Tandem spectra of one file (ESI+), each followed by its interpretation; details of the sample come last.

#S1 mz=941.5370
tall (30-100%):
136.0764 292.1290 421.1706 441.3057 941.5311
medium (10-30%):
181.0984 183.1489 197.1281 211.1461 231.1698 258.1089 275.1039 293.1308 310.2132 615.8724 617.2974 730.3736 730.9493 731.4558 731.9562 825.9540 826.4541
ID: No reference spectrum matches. Formula: undetermined. Low-mass fragments fit 136.0764 C8H10NO+. Retention 4.9 min.

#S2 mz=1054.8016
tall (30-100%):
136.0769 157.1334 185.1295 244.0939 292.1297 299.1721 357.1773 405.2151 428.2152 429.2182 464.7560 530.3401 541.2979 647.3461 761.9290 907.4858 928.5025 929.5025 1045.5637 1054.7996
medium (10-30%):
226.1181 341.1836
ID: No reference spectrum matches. Formula: undetermined. Low-mass fragments fit 136.0769 C8H10NO+. Retention 5.1 min.

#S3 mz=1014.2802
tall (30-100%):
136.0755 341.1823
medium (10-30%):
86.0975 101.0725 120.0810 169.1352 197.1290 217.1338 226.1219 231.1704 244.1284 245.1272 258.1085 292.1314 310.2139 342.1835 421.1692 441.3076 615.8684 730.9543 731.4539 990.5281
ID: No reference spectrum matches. Formula: undetermined. Low-mass fragments fit 169.1352 C9H17N2O+, 120.0810 C8H10N+, 86.0975 C5H12N+. Retention 5.1 min.

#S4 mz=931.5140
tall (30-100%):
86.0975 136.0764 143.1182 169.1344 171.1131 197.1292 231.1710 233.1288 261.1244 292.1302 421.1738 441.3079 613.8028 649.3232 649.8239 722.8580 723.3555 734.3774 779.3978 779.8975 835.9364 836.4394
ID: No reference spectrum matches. Formula: undetermined. Low-mass fragments fit 136.0764 C8H10NO+, 86.0975 C5H12N+. Retention 5.3 min.

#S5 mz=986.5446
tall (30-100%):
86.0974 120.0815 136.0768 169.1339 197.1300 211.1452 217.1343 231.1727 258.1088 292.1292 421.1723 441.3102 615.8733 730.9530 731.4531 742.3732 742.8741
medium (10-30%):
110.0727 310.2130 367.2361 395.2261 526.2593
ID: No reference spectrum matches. Formula: undetermined. Low-mass fragments fit 136.0768 C8H10NO+, 120.0815 C8H10N+, 86.0974 C5H12N+. Retention 5.4 min.

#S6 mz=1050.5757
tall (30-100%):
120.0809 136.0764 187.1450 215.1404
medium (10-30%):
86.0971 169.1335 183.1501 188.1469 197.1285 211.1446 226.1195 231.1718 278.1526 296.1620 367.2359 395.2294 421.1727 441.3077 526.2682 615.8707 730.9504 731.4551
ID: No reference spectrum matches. Formula: undetermined. Low-mass fragments fit 136.0764 C8H10NO+, 120.0809 C8H10N+, 86.0971 C5H12N+. Retention 5.5 min.

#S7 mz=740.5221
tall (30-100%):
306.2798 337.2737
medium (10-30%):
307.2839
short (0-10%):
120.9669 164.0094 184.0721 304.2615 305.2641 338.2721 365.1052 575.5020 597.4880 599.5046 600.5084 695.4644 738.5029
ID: Tentatively LNAPE 18:2/N-18:2, CCCCCC=CCC=CCCCCCCCC(=O)NCCOP(=O)(O)OCC(O)COC(=O)CCCCCCCC=CCC=CCCCCC or a related isomer (C41H74NO8P, [M+H]+). Class: Glycerophospholipids. Retention 9.4 min.
Fragment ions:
  306.2798 = C20H36NO+
  337.2737 = C21H37O3+
  338.2721 = C20H36NO3+
  599.5046 = C39H67O4+
Candidates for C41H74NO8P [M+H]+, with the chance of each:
  LNAPE 18:2/N-18:2, CCCCCC=CCC=CCCCCCCCC(=O)NCCOP(=O)(O)OCC(O)COC(=O)CCCCCCCC=CCC=CCCCCC, p=65%
  other, p=35%

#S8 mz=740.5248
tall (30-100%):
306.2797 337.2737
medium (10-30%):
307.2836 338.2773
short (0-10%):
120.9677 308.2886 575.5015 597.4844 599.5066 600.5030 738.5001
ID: [M+H]+ of C41H74NO8P; probably LNAPE 18:2/N-18:2, CCCCCC=CCC=CCCCCCCCC(=O)NCCOP(=O)(O)OCC(O)COC(=O)CCCCCCCC=CCC=CCCCCC or a near isomer. Class: Glycerophospholipids. Retention 9.4 min.
Fragment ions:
  306.2797 = C20H36NO+
  337.2737 = C21H37O3+
  599.5066 = C39H67O4+
Candidates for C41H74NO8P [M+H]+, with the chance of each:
  LNAPE 18:2/N-18:2, CCCCCC=CCC=CCCCCCCCC(=O)NCCOP(=O)(O)OCC(O)COC(=O)CCCCCCCC=CCC=CCCCCC, p=72%
  other, p=28%

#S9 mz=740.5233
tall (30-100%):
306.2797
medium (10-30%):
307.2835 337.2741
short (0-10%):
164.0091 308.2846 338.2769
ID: [M+H]+ of C41H74NO8P; probably LNAPE 18:2/N-18:2, CCCCCC=CCC=CCCCCCCCC(=O)NCCOP(=O)(O)OCC(O)COC(=O)CCCCCCCC=CCC=CCCCCC or a near isomer. Class: Glycerophospholipids. Retention 9.5 min.
Fragment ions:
  306.2797 = C20H36NO+
  337.2741 = C21H37O3+
Candidates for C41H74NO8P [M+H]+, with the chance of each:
  LNAPE 18:2/N-18:2, CCCCCC=CCC=CCCCCCCCC(=O)NCCOP(=O)(O)OCC(O)COC(=O)CCCCCCCC=CCC=CCCCCC, p=73%
  other, p=27%

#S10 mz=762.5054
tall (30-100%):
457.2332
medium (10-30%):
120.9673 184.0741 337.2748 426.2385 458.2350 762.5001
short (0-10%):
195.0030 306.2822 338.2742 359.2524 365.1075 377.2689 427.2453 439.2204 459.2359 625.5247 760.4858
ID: Tentatively LNAPE 18:2/N-18:2, CCCCCC=CCC=CCCCCCCCC(=O)NCCOP(=O)(O)OCC(O)COC(=O)CCCCCCCC=CCC=CCCCCC or a related isomer (C41H74NO8P, [M+Na]+). Class: Glycerophospholipids. Retention 9.6 min.
Fragment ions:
  195.0030 = C3H9NaO6P+
  426.2385 = C20H38NNaO5P+
  457.2332 = C21H39NaO7P+
  762.5001 = precursor
Candidates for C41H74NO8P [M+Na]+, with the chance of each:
  LNAPE 18:2/N-18:2, CCCCCC=CCC=CCCCCCCCC(=O)NCCOP(=O)(O)OCC(O)COC(=O)CCCCCCCC=CCC=CCCCCC, p=67%
  other, p=33%

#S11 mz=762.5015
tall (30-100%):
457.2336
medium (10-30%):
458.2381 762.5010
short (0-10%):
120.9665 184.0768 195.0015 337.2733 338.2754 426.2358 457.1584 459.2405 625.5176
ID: Likely formula C41H74NO8P ([M+Na]+, ion C41H74NNaO8P+). Class: Glycerophospholipids. Retention 9.7 min.
Fragment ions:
  184.0768 = C12H10NO+
  337.2733 = C19H38NaO3+
  457.2336 = C21H39NaO7P+
  625.5176 = C39H70NaO4+
  762.5010 = precursor
Candidates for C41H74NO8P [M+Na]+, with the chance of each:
  LNAPE 18:2/N-18:2, CCCCCC=CCC=CCCCCCCCC(=O)NCCOP(=O)(O)OCC(O)COC(=O)CCCCCCCC=CCC=CCCCCC, p=30%
  other, p=70%

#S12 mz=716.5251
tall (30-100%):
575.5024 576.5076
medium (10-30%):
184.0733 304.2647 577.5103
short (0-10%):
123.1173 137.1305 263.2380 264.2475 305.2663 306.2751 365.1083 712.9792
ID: Composition C39H75NO8P+; not identified further. Retention 9.9 min.

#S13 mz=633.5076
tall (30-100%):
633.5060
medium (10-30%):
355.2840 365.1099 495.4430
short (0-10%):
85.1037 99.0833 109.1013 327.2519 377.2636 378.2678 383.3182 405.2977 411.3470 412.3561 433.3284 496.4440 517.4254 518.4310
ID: Best ion formula, uncertain: C37H70NaO6+. Retention 10.4 min.
Fragment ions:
  109.1013 = C8H13+
  327.2519 = C17H36NaO4+
  355.2840 = C19H40NaO4+
  383.3182 = C23H43O4+
  405.2977 = C23H42NaO4+
  517.4254 = C31H58NaO4+
  633.5060 = precursor

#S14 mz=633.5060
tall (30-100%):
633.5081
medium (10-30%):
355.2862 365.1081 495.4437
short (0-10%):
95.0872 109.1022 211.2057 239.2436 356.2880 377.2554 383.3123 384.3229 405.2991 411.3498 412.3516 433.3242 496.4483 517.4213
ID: Composition C37H70NaO6+; not identified further. A better scan would help confirm this. Retention 10.4 min.

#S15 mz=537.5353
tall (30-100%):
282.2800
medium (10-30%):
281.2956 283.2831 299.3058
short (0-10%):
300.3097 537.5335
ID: Tentatively N-[2-(hexadecanoylamino)ethyl]hexadecanamide, CCCCCCCCCCCCCCCC(=O)NCCNC(=O)CCCCCCCCCCCCCCC or a related isomer (C34H68N2O2, [M+H]+). Class: Fatty Acyls. Retention 12.0 min.
Fragment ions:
  281.2956 = C18H37N2+
  282.2800 = C18H36NO+
  299.3058 = C18H39N2O+
  537.5335 = precursor
Candidates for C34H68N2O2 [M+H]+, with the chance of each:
  N-[2-(hexadecanoylamino)ethyl]hexadecanamide, CCCCCCCCCCCCCCCC(=O)NCCNC(=O)CCCCCCCCCCCCCCC, p=68%
  other, p=32%

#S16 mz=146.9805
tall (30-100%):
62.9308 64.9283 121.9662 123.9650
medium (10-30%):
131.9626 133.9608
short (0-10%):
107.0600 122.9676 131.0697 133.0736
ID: Likely inorganic or metal-containing ion. Retention 13.1 min.

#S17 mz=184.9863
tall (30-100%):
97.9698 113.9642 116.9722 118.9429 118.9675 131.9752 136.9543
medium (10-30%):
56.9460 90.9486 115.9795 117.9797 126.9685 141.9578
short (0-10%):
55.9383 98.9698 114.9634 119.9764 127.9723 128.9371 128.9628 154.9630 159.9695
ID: Likely inorganic or metal-containing ion. Retention 13.3 min.

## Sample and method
Source given for the study: food fermentation metagenome
Instrument: maXis
Preparation in this study: Standard ethanol extraction; C18 reversed-phase UHPLC, Bruker maXis Impact, positive polarity data-dependent LC-MS/MS.
Dose: 10 uL injection
Method: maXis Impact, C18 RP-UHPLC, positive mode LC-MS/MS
Extract: ethanol
Title: GFOP - Food - Plate4 fermented
